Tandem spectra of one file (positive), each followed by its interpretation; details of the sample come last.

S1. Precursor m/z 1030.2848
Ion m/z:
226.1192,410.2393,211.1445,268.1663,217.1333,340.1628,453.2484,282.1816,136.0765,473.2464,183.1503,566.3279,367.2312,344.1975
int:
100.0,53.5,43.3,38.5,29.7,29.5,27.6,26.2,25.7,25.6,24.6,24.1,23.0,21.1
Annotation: Small ions: 136.0765 C8H10NO+. Formula: undetermined. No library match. It comes off at 288 s.

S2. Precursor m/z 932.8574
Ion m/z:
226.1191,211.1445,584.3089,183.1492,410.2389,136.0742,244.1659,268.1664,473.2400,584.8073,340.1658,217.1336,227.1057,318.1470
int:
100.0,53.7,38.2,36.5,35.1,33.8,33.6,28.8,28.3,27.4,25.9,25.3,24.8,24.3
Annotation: Formula: undetermined. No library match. It comes off at 292 s.

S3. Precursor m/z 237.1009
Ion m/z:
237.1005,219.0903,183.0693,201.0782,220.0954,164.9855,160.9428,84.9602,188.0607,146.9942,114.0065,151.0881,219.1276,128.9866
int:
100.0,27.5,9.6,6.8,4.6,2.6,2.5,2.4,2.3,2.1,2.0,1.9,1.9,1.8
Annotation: Mass differences fit H2O to 219.0903, 3 H2O to 183.0693. Formula: undetermined. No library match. It comes off at 311 s.

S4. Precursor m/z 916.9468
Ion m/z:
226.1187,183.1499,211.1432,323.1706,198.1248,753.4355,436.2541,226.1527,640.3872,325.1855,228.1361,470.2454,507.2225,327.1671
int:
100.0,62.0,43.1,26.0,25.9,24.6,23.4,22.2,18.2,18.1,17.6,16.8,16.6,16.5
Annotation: Formula: undetermined. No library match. It comes off at 324 s.

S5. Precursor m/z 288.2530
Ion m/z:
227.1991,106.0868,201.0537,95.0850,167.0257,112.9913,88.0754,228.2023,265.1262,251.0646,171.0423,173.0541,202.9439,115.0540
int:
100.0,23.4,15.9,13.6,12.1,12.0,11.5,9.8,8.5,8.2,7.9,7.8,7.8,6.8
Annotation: Ion formula C16H34NO3+; adduct and structure open. This scan alone may not settle the call. It comes off at 335 s.

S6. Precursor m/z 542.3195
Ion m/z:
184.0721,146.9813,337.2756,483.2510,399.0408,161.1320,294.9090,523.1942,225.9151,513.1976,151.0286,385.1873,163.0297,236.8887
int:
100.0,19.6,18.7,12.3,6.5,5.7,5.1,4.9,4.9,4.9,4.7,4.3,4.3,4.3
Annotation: Ion formula C26H50NNaO7P+; adduct and structure open. This scan alone may not settle the call. It comes off at 376 s.
Peak assignments: 483.2510 = C23H41NaO7P+ (loss of C3H9N); 337.2756 = C21H37O3+

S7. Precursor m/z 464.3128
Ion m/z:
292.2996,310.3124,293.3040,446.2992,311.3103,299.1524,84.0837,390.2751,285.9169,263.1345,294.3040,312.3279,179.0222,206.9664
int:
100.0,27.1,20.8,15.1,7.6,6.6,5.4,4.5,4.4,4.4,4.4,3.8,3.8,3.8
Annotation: A weak lead: LPE O-18:2, C23H46NO6P, [M+H]+. This scan alone may not settle the call. It comes off at 410 s.
Peak assignments: 310.3124 = C20H40NO+; 292.2996 = C20H38N+

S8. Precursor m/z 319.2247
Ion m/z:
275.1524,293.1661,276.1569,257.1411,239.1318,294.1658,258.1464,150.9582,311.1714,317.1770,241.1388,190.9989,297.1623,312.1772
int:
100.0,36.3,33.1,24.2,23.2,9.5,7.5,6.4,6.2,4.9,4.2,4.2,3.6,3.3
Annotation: Ion formula C18H32NaO3+; adduct and structure open. Another ion of the same compound would help confirm this. Some main peaks are unassigned, so the spectrum may be mixed. It comes off at 418 s.

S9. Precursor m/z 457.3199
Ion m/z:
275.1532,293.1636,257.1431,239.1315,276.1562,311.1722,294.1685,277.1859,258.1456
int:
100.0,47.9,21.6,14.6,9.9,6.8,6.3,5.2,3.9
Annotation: Candidate ion formulas, none certain: C24H46N2O4P+ (score 0.11, explains 64%). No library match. It comes off at 418 s.

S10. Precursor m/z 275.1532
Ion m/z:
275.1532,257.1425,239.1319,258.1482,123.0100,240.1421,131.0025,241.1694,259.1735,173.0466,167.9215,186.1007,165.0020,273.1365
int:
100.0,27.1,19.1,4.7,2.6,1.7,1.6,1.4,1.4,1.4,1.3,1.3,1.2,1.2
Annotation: Mass differences fit H2O to 257.1425, 2 H2O to 239.1319. Formula: undetermined. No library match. It comes off at 419 s.

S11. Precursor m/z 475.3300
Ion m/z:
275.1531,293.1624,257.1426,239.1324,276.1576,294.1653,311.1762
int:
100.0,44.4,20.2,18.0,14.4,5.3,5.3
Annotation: Candidate ion formulas, none certain: C29H44N2NaO2+ (score 0.09, explains 67%). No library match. It comes off at 420 s.

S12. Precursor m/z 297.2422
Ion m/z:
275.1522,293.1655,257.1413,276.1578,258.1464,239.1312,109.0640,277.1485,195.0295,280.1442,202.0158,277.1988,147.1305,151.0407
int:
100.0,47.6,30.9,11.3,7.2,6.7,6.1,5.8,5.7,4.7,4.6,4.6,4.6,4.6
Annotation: Ion formula C18H33O3+; adduct and structure open. This scan alone may not settle the call. Some main peaks are unassigned, so the spectrum may be mixed. It comes off at 420 s.

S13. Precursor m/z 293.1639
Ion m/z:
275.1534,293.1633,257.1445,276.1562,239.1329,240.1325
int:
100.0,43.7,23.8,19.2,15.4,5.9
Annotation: Mass differences fit H2O to 275.1534, 2 H2O to 257.1445, 3 H2O to 239.1329. Candidate ion formulas, none certain: C11H25N4O3S+ (score 0.35, explains 49%). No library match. It comes off at 421 s.

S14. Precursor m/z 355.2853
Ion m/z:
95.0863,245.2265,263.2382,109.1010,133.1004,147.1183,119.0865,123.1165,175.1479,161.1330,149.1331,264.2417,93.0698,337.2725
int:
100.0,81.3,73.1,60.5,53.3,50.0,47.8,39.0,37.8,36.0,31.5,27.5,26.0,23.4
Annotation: Likely formula C21H38O4 ([M+H]+, ion C21H39O4+). It comes off at 453 s.
Peak assignments: 263.2382 = C18H31O+ (loss of C3H8O3); 245.2265 = C18H29+; 175.1479 = C13H19+; 161.1330 = C12H17+; 149.1331 = C11H17+; 147.1183 = C11H15+; 123.1165 = C9H15+; 119.0865 = C9H11+; 109.1010 = C8H13+; 95.0863 = C7H11+; 93.0698 = C7H9+

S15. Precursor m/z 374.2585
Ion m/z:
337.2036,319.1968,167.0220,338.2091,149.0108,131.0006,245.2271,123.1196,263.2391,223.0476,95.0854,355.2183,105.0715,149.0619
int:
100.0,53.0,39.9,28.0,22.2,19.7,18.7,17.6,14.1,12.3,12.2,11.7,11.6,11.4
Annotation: Small ions: 95.0854 C7H11+. Formula: undetermined. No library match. It comes off at 455 s.

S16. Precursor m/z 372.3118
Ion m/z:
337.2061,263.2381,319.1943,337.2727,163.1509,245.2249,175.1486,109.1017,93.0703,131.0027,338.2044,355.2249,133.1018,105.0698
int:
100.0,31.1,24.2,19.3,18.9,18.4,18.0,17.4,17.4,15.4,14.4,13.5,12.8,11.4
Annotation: Ion formula probably C21H42NO4+. Some main peaks are unassigned, so the spectrum may be mixed. It comes off at 460 s.

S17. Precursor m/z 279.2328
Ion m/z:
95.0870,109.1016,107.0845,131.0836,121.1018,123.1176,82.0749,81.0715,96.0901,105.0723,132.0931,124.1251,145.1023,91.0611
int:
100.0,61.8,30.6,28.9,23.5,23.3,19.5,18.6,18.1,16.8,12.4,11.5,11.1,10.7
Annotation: Ion formula C18H31O2+; adduct and structure open. It comes off at 463 s.

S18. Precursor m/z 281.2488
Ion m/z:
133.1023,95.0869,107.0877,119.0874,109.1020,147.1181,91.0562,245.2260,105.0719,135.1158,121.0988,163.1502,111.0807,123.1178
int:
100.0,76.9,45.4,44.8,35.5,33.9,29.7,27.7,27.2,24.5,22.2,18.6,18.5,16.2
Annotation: Ion formula C18H33O2+; adduct and structure open. This scan alone may not settle the call. It comes off at 484 s.
Peak assignments: 245.2260 = C18H29+ (loss of 2 H2O); 147.1181 = C11H15+; 133.1023 = C10H13+; 123.1178 = C9H15+; 111.0807 = C7H11O+; 109.1020 = C8H13+; 95.0869 = C7H11+

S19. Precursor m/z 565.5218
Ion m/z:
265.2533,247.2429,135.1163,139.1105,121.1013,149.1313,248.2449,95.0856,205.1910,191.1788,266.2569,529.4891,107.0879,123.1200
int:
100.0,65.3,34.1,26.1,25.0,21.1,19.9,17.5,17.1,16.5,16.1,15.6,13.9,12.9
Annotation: Ion formula C36H69O4+; adduct and structure open. This scan alone may not settle the call. It comes off at 513 s.

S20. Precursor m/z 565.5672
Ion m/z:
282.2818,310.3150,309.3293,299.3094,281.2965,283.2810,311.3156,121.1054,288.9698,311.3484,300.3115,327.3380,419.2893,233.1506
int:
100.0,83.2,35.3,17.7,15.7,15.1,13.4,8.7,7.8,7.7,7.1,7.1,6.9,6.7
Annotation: Ion formula C36H73N2O2+; adduct and structure open. This scan alone may not settle the call. It comes off at 548 s.

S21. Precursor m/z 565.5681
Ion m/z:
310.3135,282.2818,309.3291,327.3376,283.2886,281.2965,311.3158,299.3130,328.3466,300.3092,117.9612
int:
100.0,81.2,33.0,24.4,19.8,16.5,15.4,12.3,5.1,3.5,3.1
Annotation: Ion formula C36H73N2O2+; adduct and structure open. This scan alone may not settle the call. It comes off at 559 s.

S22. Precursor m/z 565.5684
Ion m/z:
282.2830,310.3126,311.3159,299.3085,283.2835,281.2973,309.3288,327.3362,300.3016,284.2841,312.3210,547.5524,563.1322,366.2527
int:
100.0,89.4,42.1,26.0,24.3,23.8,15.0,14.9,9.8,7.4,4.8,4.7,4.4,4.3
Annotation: Ion formula C36H73N2O2+; adduct and structure open. This scan alone may not settle the call. It comes off at 562 s.

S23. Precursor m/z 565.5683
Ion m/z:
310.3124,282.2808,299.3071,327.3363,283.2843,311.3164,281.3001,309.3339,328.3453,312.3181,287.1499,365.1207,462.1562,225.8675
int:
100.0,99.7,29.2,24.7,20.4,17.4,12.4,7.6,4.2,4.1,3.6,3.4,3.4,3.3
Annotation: [M+H]+ of C36H72N2O2; probably N-[2-(hexadecanoylamino)ethyl]octadecanamide, CCCCCCCCCCCCCCCCCC(=O)NCCNC(=O)CCCCCCCCCCCCCCC or a near isomer. Class: Fatty Acyls. This scan alone may not settle the call. It comes off at 563 s.
Structure candidates for C36H72N2O2 [M+H]+, most likely first: N-[2-(hexadecanoylamino)ethyl]octadecanamide, CCCCCCCCCCCCCCCCCC(=O)NCCNC(=O)CCCCCCCCCCCCCCC, p=0.73; not listed, p=0.27
Peak assignments: 310.3124 = C20H40NO+; 299.3071 = C18H39N2O+; 282.2808 = C18H36NO+

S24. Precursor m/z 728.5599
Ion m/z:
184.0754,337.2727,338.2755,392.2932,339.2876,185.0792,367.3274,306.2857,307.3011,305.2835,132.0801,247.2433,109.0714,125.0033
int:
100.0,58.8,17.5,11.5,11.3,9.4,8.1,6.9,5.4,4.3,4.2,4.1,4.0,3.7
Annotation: Ion formula C41H79NO7P+; adduct and structure open. This scan alone may not settle the call. It comes off at 566 s.
Peak assignments: 392.2932 = C20H43NO4P+; 307.3011 = C21H39O+; 305.2835 = C21H37O+; 247.2433 = C18H31+; 184.0754 = C12H10NO+

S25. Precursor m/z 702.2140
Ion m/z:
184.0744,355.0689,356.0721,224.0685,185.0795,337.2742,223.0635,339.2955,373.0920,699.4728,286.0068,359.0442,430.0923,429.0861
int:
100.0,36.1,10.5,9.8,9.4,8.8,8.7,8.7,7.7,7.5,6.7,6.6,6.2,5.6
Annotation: Likely siloxane background ion. This scan alone may not settle the call. It comes off at 580 s.

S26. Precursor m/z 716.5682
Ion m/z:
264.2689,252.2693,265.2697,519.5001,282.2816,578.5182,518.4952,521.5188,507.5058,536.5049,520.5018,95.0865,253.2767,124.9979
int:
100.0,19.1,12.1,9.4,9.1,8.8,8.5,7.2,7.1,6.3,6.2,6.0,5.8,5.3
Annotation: A weak lead: HexCer 34:1;O3, C40H77NO9, [M+H]+. It comes off at 585 s.
Peak assignments: 578.5182 = C36H68NO4+; 536.5049 = C34H66NO3+; 518.4952 = C34H64NO2+; 282.2816 = C18H36NO+; 264.2689 = C18H34N+; 252.2693 = C17H34N+; 95.0865 = C7H11+

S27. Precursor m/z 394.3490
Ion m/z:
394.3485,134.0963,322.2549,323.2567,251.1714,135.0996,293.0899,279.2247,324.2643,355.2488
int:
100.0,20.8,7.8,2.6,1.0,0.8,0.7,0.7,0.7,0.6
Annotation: Tentatively DODPA, CC(C)(C)CC(C)(C)c1ccc(Nc2ccc(C(C)(C)CC(C)(C)C)cc2)cc1 (C28H43N, [M+H]+). This scan alone may not settle the call. It comes off at 594 s.
Structure candidates for C28H43N [M+H]+, most likely first: DODPA, CC(C)(C)CC(C)(C)c1ccc(Nc2ccc(C(C)(C)CC(C)(C)C)cc2)cc1, p=0.64; CCC(C)CC(C)(C)c1ccc(Nc2ccc(C(C)(C)CC(C)(C)C)cc2)cc1, p=0.04; not listed, p=0.32
Peak assignments: 394.3485 = C28H44N+ (precursor); 322.2549 = C23H32N+ (loss of C5H12); 134.0963 = C9H12N+

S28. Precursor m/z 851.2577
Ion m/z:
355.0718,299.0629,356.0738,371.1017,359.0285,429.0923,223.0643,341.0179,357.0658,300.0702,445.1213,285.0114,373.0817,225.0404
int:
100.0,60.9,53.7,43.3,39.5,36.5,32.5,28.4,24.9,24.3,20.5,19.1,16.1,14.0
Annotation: Likely siloxane background ion. It comes off at 622 s.

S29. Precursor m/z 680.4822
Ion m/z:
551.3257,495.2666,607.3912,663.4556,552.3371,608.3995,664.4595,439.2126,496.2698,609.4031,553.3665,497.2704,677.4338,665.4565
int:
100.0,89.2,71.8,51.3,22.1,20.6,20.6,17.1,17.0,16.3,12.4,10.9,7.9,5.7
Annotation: Ion formula probably C42H67NO4P+. It comes off at 673 s.
Peak assignments: 663.4556 = C42H64O4P+ (loss of NH3); 608.3995 = C38H57O4P+•; 607.3912 = C38H56O4P+ (loss of C4H11N); 552.3371 = C34H49O4P+•; 495.2666 = C30H40O4P+

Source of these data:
Organism or sample type: Homo sapiens
MS platform: maXis
Study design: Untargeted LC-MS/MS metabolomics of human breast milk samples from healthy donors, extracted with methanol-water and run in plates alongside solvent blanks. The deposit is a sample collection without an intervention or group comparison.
Sample: clinical group: healthy; extract: methanol-water (4:1); method: positive ESI, C18 RP-UPLC, maXis Impact, 10 uL injection; material: breast milk
